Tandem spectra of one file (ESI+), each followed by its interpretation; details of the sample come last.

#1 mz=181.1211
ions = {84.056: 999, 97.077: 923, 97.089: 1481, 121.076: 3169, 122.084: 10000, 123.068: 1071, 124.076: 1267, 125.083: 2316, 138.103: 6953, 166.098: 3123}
Fragments with one fitting formula: 166.098 C8H12N3O+, 138.103 C7H12N3+, 125.083 C5H9N4+, 124.076 C7H10NO+, 121.076 C7H9N2+. No confident formula. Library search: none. tR 956 s.

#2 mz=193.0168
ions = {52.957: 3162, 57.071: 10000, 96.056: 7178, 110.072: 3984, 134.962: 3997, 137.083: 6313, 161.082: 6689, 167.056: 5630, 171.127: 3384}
Probably not a sample metabolite as such: magnesium adduct ion, MgC8H9O2S+. A better scan would help confirm this. Estimated probability 0.92. tR 958 s.

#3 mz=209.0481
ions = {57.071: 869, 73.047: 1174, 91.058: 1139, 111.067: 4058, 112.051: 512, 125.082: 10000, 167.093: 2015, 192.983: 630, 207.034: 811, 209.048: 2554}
Likely metal adduct ion. A better scan would help confirm this. Estimated probability 0.95. tR 959 s.

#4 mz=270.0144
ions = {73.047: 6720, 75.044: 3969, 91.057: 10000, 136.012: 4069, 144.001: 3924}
Likely siloxane background ion. A better scan would help confirm this. Estimated probability 0.93. tR 956 s.

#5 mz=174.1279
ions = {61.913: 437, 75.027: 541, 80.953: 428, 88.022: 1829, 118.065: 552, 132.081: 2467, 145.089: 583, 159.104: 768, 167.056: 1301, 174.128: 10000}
[M+H]+ of C12H15N, probably 2,2,4-Trimethyl-1,2-dihydroquinoline, CC1=CC(C)(C)Nc2ccccc21. tR 959 s.

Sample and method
Acquired on: Q Exactive HF
Preparation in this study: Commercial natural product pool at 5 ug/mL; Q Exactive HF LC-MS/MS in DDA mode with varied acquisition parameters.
Dose: 5 ug/mL
Method: DDA, isotope exclusion on
Material: commercial natural products pool
Dataset: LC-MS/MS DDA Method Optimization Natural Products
Tags: Natural compounds, Parameters, DDA
